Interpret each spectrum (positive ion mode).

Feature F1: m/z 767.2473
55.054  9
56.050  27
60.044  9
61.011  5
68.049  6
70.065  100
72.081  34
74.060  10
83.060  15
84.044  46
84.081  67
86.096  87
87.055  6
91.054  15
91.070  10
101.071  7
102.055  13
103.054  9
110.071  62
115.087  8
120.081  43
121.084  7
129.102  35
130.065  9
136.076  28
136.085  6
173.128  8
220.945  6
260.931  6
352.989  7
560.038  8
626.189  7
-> By mass alone: 173.128 C8H17N2O2+, 136.076 C8H10NO+, 130.065 C9H8N+, 115.087 C5H11N2O+, 110.071 C5H8N3+, 103.054 C8H7+, 102.055 C4H8NO2+, 101.071 C4H9N2O+, 91.054 C7H7+, 87.055 C3H7N2O+, 86.096 C5H12N+, 84.081 C5H10N+, 84.044 C4H6NO+, 83.060 C4H7N2+, 74.060 C3H8NO+, 72.081 C4H10N+, 70.065 C4H8N+, 68.049 C4H6N+, 60.044 C2H6NO+, 56.050 C3H6N+, 55.054 C4H7+. Possible markers: 136.076 (tyrosine immonium), 110.071 (histidine immonium), 91.054 (benzyl or tropylium). Formula: undetermined. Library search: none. Retention time: 4.9 min.

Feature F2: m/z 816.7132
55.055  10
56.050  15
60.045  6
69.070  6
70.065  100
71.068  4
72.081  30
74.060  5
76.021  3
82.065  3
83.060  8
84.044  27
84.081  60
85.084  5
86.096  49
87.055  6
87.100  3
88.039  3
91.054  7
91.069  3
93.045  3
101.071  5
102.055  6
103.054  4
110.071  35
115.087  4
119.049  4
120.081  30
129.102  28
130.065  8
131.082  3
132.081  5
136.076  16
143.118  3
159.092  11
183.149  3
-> By mass alone: 159.092 C10H11N2+, 136.076 C8H10NO+, 132.081 C9H10N+, 130.065 C9H8N+, 110.071 C5H8N3+, 102.055 C4H8NO2+, 91.054 C7H7+, 87.055 C3H7N2O+, 86.096 C5H12N+, 84.081 C5H10N+, 84.044 C4H6NO+, 83.060 C4H7N2+, 72.081 C4H10N+, 70.065 C4H8N+, 69.070 C5H9+, 60.045 C2H6NO+, 56.050 C3H6N+, 55.055 C4H7+. Possible markers: 136.076 (tyrosine immonium), 110.071 (histidine immonium), 86.096 (leucine or isoleucine immonium). Formula: undetermined. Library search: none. Retention time: 4.9 min.

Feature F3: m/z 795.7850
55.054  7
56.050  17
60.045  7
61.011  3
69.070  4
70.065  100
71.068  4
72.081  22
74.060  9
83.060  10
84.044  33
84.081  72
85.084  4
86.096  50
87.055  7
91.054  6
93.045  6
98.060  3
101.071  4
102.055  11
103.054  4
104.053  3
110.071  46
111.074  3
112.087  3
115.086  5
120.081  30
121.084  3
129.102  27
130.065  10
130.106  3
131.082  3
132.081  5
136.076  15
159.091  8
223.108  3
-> By mass alone: 159.091 C10H11N2+, 136.076 C8H10NO+, 132.081 C9H10N+, 130.065 C9H8N+, 110.071 C5H8N3+, 102.055 C4H8NO2+, 93.045 C5H5N2+, 91.054 C7H7+, 87.055 C3H7N2O+, 86.096 C5H12N+, 84.081 C5H10N+, 84.044 C4H6NO+, 83.060 C4H7N2+, 74.060 C3H8NO+, 72.081 C4H10N+, 70.065 C4H8N+, 60.045 C2H6NO+, 56.050 C3H6N+, 55.054 C4H7+. Possible markers: 110.071 (histidine immonium), 86.096 (leucine or isoleucine immonium), 84.081 (lysine or pipecolate immonium). Formula: undetermined. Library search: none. Retention time: 4.9 min.

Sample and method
Sample origin: Mus musculus
Mass spectrometer: Q Exactive
Preparation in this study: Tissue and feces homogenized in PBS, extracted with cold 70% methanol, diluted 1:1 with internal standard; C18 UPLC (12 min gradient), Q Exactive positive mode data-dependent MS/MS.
Material: liver
Extract: 70% methanol
Genotype: wild type
Project: BAAT knockout mouse metabolome
Repository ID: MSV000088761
